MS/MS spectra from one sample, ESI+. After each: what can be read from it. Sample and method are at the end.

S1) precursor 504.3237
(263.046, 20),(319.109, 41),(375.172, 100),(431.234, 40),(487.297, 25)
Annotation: [M+NH4]+ of C29H43O4P; best candidate, uncertain: CC(C)(C)c1cc2c(c(C(C)(C)C)c1)OP(=O)(O)Oc1c(cc(C(C)(C)C)cc1C(C)(C)C)C2. Elutes at 341 s.
Candidates for C29H43O4P [M+NH4]+, with the chance of each: CC(C)(C)c1cc2c(c(C(C)(C)C)c1)OP(=O)(O)Oc1c(cc(C(C)(C)C)cc1C(C)(C)C)C2, p=0.63; something else, p=0.37
Peaks: 263.046 C13H12O4P+; 319.109 C17H20O4P+ loss of C12H27N; 375.172 C21H28O4P+ loss of C8H19N; 431.234 C25H36O4P+ loss of C4H11N; 487.297 C29H44O4P+ loss of NH3

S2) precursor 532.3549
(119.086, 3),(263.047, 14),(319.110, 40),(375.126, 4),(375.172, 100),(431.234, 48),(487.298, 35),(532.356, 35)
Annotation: Losses from the precursor: C2H7N to 487.298. Formula candidates: C31H51NO4P+, score 0.33. Elutes at 342 s.

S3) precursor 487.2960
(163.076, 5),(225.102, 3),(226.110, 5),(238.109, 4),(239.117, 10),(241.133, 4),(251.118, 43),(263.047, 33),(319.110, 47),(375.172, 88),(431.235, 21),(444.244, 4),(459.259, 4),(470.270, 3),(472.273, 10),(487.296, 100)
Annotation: [M+H]+ of C29H43O4P; best candidate, uncertain: CC(C)(C)c1cc2c(c(C(C)(C)C)c1)OP(=O)(O)Oc1c(cc(C(C)(C)C)cc1C(C)(C)C)C2. Elutes at 343 s.
Candidates for C29H43O4P [M+H]+, with the chance of each: CC(C)(C)c1cc2c(c(C(C)(C)C)c1)OP(=O)(O)Oc1c(cc(C(C)(C)C)cc1C(C)(C)C)C2, p=0.51; CC(C)(C)c1ccc2c(C(C)(C)C)c1Cc1c(C(C)(C)C)ccc(c1C(C)(C)C)OP(=O)(O)O2, p=0.04; COP1(=O)Oc2c(cc(C(C)(C)C)cc2C(C)(C)C)-c2cc(C(C)(C)C)cc(C(C)(C)C)c2O1, p=0.04; CC(C)(C)c1cc2c(c(C(C)(C)C)c1)Cc1c(cc(C(C)(C)C)cc1C(C)(C)C)OP(=O)(O)O2, p=0.04; something else, p=0.37
Peaks: 263.047 C13H12O4P+; 319.110 C17H20O4P+ loss of C12H24; 375.172 C21H28O4P+ loss of C8H16; 431.235 C25H36O4P+ loss of C4H8; 472.273 C28H41O4P+•; 487.296 C29H44O4P+ precursor

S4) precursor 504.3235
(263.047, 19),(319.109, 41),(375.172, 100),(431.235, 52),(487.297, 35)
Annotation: [M+NH4]+ of C29H43O4P; best candidate, uncertain: CC(C)(C)c1cc2c(c(C(C)(C)C)c1)OP(=O)(O)Oc1c(cc(C(C)(C)C)cc1C(C)(C)C)C2. Elutes at 347 s.
Candidates for C29H43O4P [M+NH4]+, with the chance of each: CC(C)(C)c1cc2c(c(C(C)(C)C)c1)OP(=O)(O)Oc1c(cc(C(C)(C)C)cc1C(C)(C)C)C2, p=0.63; something else, p=0.37
Peaks: 263.047 C13H12O4P+; 319.109 C17H20O4P+ loss of C12H27N; 375.172 C21H28O4P+ loss of C8H19N; 431.235 C25H36O4P+ loss of C4H11N; 487.297 C29H44O4P+ loss of NH3

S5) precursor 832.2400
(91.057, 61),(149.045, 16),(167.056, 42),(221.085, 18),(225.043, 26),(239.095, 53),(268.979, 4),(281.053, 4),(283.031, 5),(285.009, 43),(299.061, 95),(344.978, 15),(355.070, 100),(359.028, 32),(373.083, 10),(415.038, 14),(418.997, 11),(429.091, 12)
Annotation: Likely siloxane background ion. Elutes at 347 s.

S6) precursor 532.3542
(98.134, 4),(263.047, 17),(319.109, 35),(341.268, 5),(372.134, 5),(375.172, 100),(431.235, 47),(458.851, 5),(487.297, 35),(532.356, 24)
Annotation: Losses from the precursor: C2H7N to 487.297. Formula candidates: C33H46N3O3+, score 0.20. Elutes at 348 s.

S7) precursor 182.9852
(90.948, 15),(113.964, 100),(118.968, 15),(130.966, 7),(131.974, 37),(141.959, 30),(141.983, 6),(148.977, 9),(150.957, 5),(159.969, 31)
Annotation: Likely inorganic or metal-containing ion. Elutes at 350 s.

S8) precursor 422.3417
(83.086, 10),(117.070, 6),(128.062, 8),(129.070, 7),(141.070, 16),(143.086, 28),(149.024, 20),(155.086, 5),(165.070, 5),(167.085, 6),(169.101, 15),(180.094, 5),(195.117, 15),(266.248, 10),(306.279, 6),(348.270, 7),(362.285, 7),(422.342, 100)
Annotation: Best ion formula, uncertain: C29H44NO+. Elutes at 355 s.
Peaks: 83.086 C6H11+; 117.070 C9H9+; 128.062 C10H8+•; 129.070 C10H9+; 141.070 C11H9+; 143.086 C11H11+; 155.086 C12H11+; 165.070 C13H9+; 167.085 C13H11+; 169.101 C13H13+; 180.094 C14H12+•; 195.117 C15H15+; 266.248 C17H32NO+ loss of C12H12; 306.279 C20H36NO+ loss of C9H8; 348.270 C25H34N+ loss of C4H10O; 362.285 C26H36N+ loss of C3H8O; 422.342 C29H44NO+ precursor

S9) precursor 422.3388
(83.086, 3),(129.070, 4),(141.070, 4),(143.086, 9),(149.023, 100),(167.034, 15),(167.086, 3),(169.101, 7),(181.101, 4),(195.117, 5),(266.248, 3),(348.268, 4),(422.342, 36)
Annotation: By mass alone: 169.101 C13H13+, 143.086 C11H11+. Formula candidates: C22H49NO4P+, score 0.09. Elutes at 356 s.

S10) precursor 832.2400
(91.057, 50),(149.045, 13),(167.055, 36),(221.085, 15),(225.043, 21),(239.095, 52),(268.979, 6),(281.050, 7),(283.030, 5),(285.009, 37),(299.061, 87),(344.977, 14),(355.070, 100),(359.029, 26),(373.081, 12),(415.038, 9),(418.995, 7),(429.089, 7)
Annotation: Likely siloxane background ion. Elutes at 358 s.

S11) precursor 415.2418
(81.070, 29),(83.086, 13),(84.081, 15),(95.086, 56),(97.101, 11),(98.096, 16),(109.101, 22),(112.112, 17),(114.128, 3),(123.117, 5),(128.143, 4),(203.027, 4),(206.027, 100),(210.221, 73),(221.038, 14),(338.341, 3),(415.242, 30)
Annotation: By mass alone: 123.117 C9H15+, 112.112 C7H14N+, 109.101 C8H13+, 98.096 C6H12N+, 97.101 C7H13+, 95.086 C7H11+, 84.081 C5H10N+, 83.086 C6H11+, 81.070 C6H9+. Formula candidates: C24H35N2O2S+, score 0.12. Elutes at 359 s.

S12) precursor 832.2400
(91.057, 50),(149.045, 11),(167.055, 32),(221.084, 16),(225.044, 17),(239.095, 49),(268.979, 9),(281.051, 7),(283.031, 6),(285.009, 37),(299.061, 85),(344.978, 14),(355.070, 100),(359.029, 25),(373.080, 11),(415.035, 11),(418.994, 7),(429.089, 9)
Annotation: Likely siloxane background ion. Elutes at 363 s.

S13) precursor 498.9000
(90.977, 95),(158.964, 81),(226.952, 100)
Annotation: Reads as salt cluster ion (C7H3O10F6Na6+). Elutes at 383 s.

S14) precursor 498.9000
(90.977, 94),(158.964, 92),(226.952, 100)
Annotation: Reads as salt cluster ion (C7H3O10F6Na6+). Elutes at 388 s.

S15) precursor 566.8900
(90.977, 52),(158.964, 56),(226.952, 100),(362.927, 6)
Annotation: Likely inorganic or metal-containing ion. Elutes at 392 s.

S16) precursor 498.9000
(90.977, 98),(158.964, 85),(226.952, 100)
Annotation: Reads as salt cluster ion (C7H3O10F6Na6+). Elutes at 393 s.

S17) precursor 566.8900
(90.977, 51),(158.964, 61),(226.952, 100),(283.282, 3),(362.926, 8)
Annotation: Likely inorganic or metal-containing ion. Elutes at 397 s.

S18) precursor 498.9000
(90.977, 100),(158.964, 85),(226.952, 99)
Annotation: Reads as salt cluster ion (C7H3O10F6Na6+). Elutes at 398 s.

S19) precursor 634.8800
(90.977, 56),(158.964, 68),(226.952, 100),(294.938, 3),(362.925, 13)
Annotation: Likely inorganic or metal-containing ion. Elutes at 399 s.

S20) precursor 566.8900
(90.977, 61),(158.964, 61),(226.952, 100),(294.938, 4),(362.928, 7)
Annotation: Likely inorganic or metal-containing ion. Elutes at 402 s.

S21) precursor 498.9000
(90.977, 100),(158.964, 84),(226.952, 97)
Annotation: Reads as salt cluster ion (C7H3O10F6Na6+). Elutes at 403 s.

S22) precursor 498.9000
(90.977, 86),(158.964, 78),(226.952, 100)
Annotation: Reads as salt cluster ion (C7H3O10F6Na6+). Elutes at 409 s.

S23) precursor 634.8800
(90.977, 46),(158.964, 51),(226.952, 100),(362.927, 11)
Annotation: Likely inorganic or metal-containing ion. Elutes at 409 s.

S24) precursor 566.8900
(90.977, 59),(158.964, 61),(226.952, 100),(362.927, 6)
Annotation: Likely inorganic or metal-containing ion. Elutes at 413 s.

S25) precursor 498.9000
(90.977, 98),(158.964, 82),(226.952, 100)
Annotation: Reads as salt cluster ion (C7H3O10F6Na6+). Elutes at 414 s.

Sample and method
Sample origin: Pseudomonas chlororaphis
Acquired on: Q Exactive
Preparation in this study: Agar sections of colonies extracted; UHPLC C18 (Kinetex 50x2 mm) with water/acetonitrile formic acid gradient; Q Exactive positive mode DDA MS/MS.
Medium: King's B agar
Strain: PCL1606
Time: 48 h
Treatment: monoculture
Data set: PCL1606-amyloliquefaciens defin
Repository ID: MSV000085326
